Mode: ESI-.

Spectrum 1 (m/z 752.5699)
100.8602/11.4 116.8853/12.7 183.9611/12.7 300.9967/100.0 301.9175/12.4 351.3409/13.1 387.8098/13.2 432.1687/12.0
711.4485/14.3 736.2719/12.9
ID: Tentative composition C43H78NO9-. This scan alone may not settle the call. Some main peaks are unassigned, so the spectrum may be mixed. RT 637 s. Energy setting: 40.

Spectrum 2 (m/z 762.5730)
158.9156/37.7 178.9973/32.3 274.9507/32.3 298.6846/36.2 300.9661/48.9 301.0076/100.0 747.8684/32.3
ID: Tentative composition C41H80NO11-. This ion alone may not settle the call. Some main peaks are unassigned, so the spectrum may be mixed. RT 638 s. Energy setting: 40.

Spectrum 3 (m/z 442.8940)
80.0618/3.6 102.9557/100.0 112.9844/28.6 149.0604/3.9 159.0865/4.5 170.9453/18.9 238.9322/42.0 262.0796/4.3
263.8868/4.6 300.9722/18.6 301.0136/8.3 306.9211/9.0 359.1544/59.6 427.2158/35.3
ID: Reads as inorganic or metal-containing ion. RT 638 s. Energy setting: 40.

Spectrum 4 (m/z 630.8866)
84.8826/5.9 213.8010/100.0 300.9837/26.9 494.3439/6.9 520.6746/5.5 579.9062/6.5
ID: Reads as inorganic or metal-containing ion. RT 638 s. Energy setting: 40.

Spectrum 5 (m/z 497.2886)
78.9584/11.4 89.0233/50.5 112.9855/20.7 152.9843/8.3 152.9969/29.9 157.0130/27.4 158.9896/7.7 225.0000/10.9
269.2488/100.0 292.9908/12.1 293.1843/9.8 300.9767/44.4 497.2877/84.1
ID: Tentative composition C23H46O9P-. RT 639 s. Energy setting: 40.

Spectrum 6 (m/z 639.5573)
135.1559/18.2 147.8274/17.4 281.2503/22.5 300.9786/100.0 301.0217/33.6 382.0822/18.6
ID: Tentative composition C39H75O6-. This scan alone may not settle the call. Some main peaks are unassigned, so the spectrum may be mixed. RT 639 s. Energy setting: 40.

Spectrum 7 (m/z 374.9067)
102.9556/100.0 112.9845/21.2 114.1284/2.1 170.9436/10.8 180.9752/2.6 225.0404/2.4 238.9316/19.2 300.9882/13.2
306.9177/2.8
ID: Reads as salt cluster ion (C5H5O10ClNa5-). This scan alone may not settle the call. RT 640 s. Energy setting: 40.

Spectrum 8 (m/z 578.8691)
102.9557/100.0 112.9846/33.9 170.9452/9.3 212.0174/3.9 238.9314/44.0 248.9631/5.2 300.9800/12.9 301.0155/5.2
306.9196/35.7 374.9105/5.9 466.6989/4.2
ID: Reads as inorganic or metal-containing ion. RT 640 s. Energy setting: 40.

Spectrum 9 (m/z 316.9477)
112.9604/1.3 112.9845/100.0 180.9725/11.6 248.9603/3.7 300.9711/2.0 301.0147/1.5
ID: Reads as salt cluster ion (C5HO6F6Na2-). RT 640 s. Energy setting: 40.

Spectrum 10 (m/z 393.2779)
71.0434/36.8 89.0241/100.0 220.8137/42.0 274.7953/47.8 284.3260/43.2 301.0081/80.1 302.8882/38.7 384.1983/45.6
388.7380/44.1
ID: Composition C25H38NaO2-; not identified further. This ion alone may not settle the call. Some main peaks are unassigned, so the spectrum may be mixed. RT 640 s. Energy setting: 40.

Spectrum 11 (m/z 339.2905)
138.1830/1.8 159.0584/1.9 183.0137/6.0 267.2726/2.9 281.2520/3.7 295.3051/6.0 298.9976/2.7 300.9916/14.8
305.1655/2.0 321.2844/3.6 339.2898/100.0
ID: Tentative composition C21H39O3-. This scan alone may not settle the call. RT 640 s. Energy setting: 40.

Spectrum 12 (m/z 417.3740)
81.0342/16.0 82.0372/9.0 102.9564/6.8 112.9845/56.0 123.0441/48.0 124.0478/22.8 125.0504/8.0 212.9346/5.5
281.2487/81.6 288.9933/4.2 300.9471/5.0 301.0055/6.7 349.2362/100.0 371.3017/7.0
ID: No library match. No formula scored well. The spectrum may be mixed. RT 641 s. Energy setting: 40.

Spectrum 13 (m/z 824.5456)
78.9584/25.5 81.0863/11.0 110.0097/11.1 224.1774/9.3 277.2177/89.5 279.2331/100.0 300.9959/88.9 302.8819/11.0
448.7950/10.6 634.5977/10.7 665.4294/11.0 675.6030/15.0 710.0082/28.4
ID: Composition C45H79NO10P-; not identified further. This scan alone may not settle the call. RT 641 s. Energy setting: 40.

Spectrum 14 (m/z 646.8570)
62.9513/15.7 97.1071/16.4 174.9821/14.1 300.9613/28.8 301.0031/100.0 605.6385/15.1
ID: Reads as inorganic or metal-containing ion. This scan alone may not settle the call. RT 641 s. Energy setting: 40.

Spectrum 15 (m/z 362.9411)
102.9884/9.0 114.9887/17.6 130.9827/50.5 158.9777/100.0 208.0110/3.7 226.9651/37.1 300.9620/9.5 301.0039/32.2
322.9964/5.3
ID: Reads as inorganic or metal-containing ion. RT 641 s. Energy setting: 40.

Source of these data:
Source: Triticum aestivum
MS platform: Thermo Q Exactive HF-X Orbitrap
Study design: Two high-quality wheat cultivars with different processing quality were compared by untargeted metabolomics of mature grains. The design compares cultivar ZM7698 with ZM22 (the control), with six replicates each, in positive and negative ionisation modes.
Sample metadata: strain: Zhengmai 7698; material: grain; method: negative polarity, C18; extract: 80% methanol; sample source: wheat grains
Study: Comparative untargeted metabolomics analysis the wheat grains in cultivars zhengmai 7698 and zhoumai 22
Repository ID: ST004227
